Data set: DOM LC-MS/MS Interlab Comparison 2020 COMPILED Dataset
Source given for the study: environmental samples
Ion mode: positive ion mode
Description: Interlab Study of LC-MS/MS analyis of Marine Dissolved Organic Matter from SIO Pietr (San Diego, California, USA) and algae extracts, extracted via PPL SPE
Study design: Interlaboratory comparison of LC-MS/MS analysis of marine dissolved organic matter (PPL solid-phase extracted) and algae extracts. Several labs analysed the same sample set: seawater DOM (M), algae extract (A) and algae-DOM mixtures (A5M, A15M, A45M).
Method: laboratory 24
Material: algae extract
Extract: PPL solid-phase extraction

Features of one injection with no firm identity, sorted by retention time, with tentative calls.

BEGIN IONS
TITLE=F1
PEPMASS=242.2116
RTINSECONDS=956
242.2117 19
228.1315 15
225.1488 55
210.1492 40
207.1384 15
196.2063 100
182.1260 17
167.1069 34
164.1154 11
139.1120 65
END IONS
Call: The ion is C14H28NO2+.

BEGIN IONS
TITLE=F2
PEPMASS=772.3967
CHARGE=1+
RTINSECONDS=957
649.3066 31
477.2355 13
433.2389 10
433.2076 77 C20H33O10+
261.1332 18 C12H21O6+
217.1072 61 C10H17O5+
173.0809 35 C8H13O4+
169.9965 7
155.0704 100 C8H11O3+
111.0442 10 C6H7O2+
END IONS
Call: C34H62NO18+; most likely C34H58O18 as [M+NH4]+. No structure assigned.

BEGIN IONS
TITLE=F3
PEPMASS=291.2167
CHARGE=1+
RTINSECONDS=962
273.1852 70
263.2014 21
245.1904 18
157.1226 47 C9H17O2+ (C6H14O3 lost)
123.0806 17 C8H11O+ (C7H20O4 lost)
121.1014 14
117.0912 16 C6H13O2+ (C9H18O3 lost)
99.0806 33 C6H11O+ (C9H20O4 lost)
59.0495 30 C3H7O+
57.0339 100 C3H5O+
END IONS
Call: Best ion formula, uncertain: C15H31O5+.
Candidates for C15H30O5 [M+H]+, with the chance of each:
- C=CCOCC(C)OCC(C)OCC(C)OCC(C)O (30%)
- 2-[2-[2-(2-prop-2-enoxypropoxy)propoxy]propoxy]propan-1-ol, C=CCOC(C)COC(C)COC(C)COC(C)CO (9%)
- not listed (61%)

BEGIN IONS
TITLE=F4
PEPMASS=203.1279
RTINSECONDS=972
203.1281 53 C10H19O4+ (precursor)
189.1120 9 C9H17O4+ (CH2 lost)
161.0963 32
157.1223 10 C9H17O2+ (CH2O2 lost)
153.0912 16 C9H13O2+ (CH6O2 lost)
135.0807 19 C9H11O+ (CH8O3 lost)
125.0963 100 C8H13O+ (C2H6O3 lost)
107.0857 24 C8H11+ (C2H8O4 lost)
97.1013 52 C7H13+ (C3H6O4 lost)
83.0857 19 C6H11+ (C4H8O4 lost)
END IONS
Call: Tentatively COC(=O)CCCCCCCC(=O)O or a related isomer (C10H18O4, [M+H]+).
Candidates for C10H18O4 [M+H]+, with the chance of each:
- COC(=O)CCCCCCCC(=O)O (38%)
- Sebacic acid, O=C(O)CCCCCCCCC(=O)O (9%)
- not listed (53%)

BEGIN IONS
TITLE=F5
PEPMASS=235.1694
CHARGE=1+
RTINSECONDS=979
235.1695 100 C15H23O2+ (precursor)
217.1955 7
217.1222 3
179.1068 16 C11H15O2+ (C4H8 lost)
157.0651 8
147.1170 3 C11H15+ (C4H8O2 lost)
121.1013 3
101.0598 8 C5H9O2+ (C10H14 lost)
95.0856 3 C7H11+ (C8H12O2 lost)
57.0702 3 C4H9+ (C11H14O2 lost)
END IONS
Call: C15H23O2+; most likely C15H22O2 as [M+H]+. No structure assigned. This scan alone may not settle the call.
Candidates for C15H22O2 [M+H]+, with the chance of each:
- 3,5-Ditert-butyl-4-hydroxybenzaldehyde, CC(C)(C)c1cc(C=O)cc(C(C)(C)C)c1O (25%)
- 3,5-Di-tert-butylsalicylaldehyde, CC(C)(C)c1cc(C=O)c(O)c(C(C)(C)C)c1 (6%)
- not listed (69%)

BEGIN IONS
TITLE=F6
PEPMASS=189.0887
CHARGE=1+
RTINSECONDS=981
189.0893 100 C10H14NaO2+ (precursor)
171.1168 14
161.0962 10
157.0863 9
147.1169 9
143.0706 14
111.0806 15 C7H11O+ (C3H3NaO lost)
97.1013 11 C7H13+ (C3HNaO2 lost)
83.0855 10 C6H11+ (C4H3NaO2 lost)
69.0700 17 C5H9+ (C5H5NaO2 lost)
END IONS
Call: C10H14NaO2+; most likely C10H14O2 as [M+Na]+. No structure assigned. This ion alone may not settle the call.

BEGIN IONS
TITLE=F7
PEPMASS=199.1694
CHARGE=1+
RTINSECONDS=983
182.1258 25
181.1224 100
163.1118 18
153.1275 17 C10H17O+ (C2H6O lost)
135.1169 21 C10H15+ (C2H8O2 lost)
121.1013 23
111.1169 69 C8H15+ (C4H8O2 lost)
107.0855 18 C8H11+ (C4H12O2 lost)
83.0856 13 C6H11+ (C6H12O2 lost)
69.0700 61 C5H9+ (C7H14O2 lost)
END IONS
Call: [M+H]+ of C12H22O2; best candidate, uncertain: 5-Dodecanolide, CCCCCCCC1CCCC(=O)O1.
Candidates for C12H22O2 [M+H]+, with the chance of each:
- 5-Dodecanolide, CCCCCCCC1CCCC(=O)O1 (57%)
- not listed (43%)

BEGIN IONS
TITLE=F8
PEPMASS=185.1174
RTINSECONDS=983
168.1101 100
167.1068 81 C10H15O2+ (H2O lost)
149.1326 43
149.0963 42 C10H13O+ (2 H2O lost)
139.1119 38 C9H15O+ (CH2O2 lost)
121.1013 60
107.0856 53 C8H11+ (C2H6O3 lost)
97.1013 35 C7H13+ (C3H4O3 lost)
83.0856 37 C6H11+ (C4H6O3 lost)
69.0700 45 C5H9+ (C5H8O3 lost)
END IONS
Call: C10H17O3+; most likely C10H16O3 as [M+H]+. No structure assigned.

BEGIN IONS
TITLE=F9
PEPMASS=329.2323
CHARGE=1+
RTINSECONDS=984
311.2222 13 C18H31O4+ (H2O lost)
293.2111 47 C18H29O3+ (2 H2O lost)
275.2009 73 C18H27O2+ (3 H2O lost)
257.1901 13 C18H25O+ (H8O4 lost)
203.1281 11 C10H19O4+ (C8H14O lost)
174.9921 23
155.1070 14 C9H15O2+ (C9H18O3 lost)
121.1012 15
109.1013 14 C8H13+
98.9843 100
END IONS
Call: The ion is C18H33O5+.

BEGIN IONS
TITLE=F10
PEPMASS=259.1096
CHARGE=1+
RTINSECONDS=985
259.1104 100 C13H20ClO3+ (precursor)
241.0990 34 C13H18ClO2+ (H2O lost)
205.1226 39 C13H17O2+ (H3ClO lost)
187.0886 41 C10H16ClO+ (C3H4O2 lost)
177.1276 39 C12H17O+ (CH3ClO2 lost)
163.1119 68 C11H15O+ (C2H5ClO2 lost)
159.1170 32 C12H15+ (CH5ClO3 lost)
138.1041 33
137.0963 66 C9H13O+ (C4H7ClO2 lost)
109.1013 35 C8H13+ (C5H7ClO3 lost)
END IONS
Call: Best ion formula, uncertain: C13H20ClO3+.

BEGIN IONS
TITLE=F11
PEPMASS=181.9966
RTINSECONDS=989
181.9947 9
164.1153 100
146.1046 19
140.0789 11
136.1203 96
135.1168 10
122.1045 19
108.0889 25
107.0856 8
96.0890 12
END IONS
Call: No confident match or formula.

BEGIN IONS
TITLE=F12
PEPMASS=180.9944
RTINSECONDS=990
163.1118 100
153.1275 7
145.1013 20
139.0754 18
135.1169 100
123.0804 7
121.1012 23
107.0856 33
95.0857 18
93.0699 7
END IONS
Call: Unassigned.

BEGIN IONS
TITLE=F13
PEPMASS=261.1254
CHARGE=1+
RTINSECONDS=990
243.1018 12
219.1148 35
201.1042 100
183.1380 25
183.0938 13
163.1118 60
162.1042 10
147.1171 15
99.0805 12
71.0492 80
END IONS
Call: Ranked ion formulas (unconfirmed): C12H22O4P+ (96% of fragment height). Mass differences fit C2H2O to 219.1148, C2H4O2 to 201.1042. Low-mass fragments fit 163.1118 C11H15O+, 147.1171 C11H15+, 99.0805 C6H11O+, 71.0492 C4H7O+.

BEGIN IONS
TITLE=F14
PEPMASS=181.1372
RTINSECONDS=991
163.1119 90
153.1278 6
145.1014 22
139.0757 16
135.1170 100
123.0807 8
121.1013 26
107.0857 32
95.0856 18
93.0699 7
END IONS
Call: No confident match or formula.

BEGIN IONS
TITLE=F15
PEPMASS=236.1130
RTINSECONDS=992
218.2001 7
218.1896 9
218.1176 8
208.1700 34
208.1334 10
204.1025 8
190.1587 6
180.1105 5
159.0653 100 C7H11O4+ (C2H7NO2 lost)
101.0598 7 C5H9O2+ (C4H9NO4 lost)
END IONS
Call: [M+NH4]+ of C9H14O6, probably triacetin, CC(=O)OCC(COC(C)=O)OC(C)=O. This scan alone may not settle the call.
Candidates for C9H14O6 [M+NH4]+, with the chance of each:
- triacetin, CC(=O)OCC(COC(C)=O)OC(C)=O (73%)
- 1,1-diacetyloxypropan-2-yl acetate, CC(=O)OC(C)C(OC(C)=O)OC(C)=O (7%)
- not listed (20%)
